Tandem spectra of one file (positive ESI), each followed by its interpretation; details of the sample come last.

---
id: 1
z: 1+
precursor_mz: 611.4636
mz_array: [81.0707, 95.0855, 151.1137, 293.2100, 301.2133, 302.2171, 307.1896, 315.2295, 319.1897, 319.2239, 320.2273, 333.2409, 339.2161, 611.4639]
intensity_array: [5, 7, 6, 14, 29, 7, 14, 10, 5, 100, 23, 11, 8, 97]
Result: Ion C37H64NaO5+, likely [M+Na]+ of C37H64O5; structure open. This scan alone may not settle the call. Retention time: 388 s.
Fragment ions: 611.4639 C37H64NaO5+ precursor | 319.2239 C18H32NaO3+ | 315.2295 C19H32NaO2+ | 301.2133 C18H30NaO2+ | 95.0855 C7H11+ | 81.0707 C6H9+

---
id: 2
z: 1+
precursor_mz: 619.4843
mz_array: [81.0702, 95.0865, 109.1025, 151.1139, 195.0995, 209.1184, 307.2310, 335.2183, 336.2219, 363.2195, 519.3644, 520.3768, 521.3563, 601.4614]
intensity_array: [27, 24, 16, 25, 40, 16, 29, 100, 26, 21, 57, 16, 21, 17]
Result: By mass alone: 95.0865 C7H11+, 81.0702 C6H9+. Retention time: 391 s.

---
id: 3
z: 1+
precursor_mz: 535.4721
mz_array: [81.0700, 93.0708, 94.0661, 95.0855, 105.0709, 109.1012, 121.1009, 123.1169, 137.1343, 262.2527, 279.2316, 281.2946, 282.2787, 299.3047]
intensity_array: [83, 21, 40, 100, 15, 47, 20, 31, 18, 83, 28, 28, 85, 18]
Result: Best ion formula, uncertain: C34H63O4+. This scan alone may not settle the call. Retention time: 397 s.

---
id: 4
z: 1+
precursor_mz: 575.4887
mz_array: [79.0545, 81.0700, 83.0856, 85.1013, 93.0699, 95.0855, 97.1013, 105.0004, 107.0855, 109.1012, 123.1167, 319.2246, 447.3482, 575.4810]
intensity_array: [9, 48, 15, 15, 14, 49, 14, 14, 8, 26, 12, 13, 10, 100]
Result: By mass alone: 123.1167 C9H15+, 109.1012 C8H13+, 107.0855 C8H11+, 97.1013 C7H13+, 95.0855 C7H11+, 93.0699 C7H9+, 85.1013 C6H13+, 83.0856 C6H11+, 81.0700 C6H9+, 79.0545 C6H7+. Retention time: 402 s.

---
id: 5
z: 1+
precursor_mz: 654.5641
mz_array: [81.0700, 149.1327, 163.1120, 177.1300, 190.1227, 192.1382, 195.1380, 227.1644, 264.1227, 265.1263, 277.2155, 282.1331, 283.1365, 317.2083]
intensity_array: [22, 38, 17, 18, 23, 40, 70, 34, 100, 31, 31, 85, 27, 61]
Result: Best ion formula, uncertain: C39H76NO6+. This scan alone may not settle the call. Retention time: 406 s.

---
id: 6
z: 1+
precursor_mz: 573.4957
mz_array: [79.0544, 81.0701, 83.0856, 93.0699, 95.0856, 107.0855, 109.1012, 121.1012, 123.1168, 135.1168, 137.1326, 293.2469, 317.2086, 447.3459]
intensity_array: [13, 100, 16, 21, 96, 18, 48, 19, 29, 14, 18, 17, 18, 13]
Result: By mass alone: 137.1326 C10H17+, 135.1168 C10H15+, 123.1168 C9H15+, 121.1012 C9H13+, 109.1012 C8H13+, 107.0855 C8H11+, 95.0856 C7H11+, 93.0699 C7H9+, 83.0856 C6H11+, 81.0701 C6H9+, 79.0544 C6H7+. Retention time: 407 s.

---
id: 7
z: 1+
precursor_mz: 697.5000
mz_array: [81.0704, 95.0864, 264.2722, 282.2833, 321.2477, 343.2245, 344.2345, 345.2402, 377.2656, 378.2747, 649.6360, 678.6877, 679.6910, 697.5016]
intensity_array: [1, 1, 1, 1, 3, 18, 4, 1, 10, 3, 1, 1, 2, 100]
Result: By mass alone: 95.0864 C7H11+, 81.0704 C6H9+. Retention time: 409 s.

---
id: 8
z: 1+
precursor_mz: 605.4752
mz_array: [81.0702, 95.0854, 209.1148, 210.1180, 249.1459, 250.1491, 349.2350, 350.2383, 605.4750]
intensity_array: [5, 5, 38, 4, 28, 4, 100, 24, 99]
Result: Best ion formula, uncertain: C35H66NaO6+. Retention time: 410 s.
Fragment ions: 605.4750 C35H66NaO6+ precursor | 349.2350 C19H34NaO4+ | 249.1459 C13H22NaO3+ | 209.1148 C10H18NaO3+ | 95.0854 C7H11+ | 81.0702 C6H9+

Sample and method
Organism or sample type: Zea mays
MS platform: Q-Exactive
Preparation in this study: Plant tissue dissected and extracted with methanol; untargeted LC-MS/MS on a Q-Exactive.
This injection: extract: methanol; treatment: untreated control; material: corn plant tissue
Study: Corn-Bacillus Interaction V
Repository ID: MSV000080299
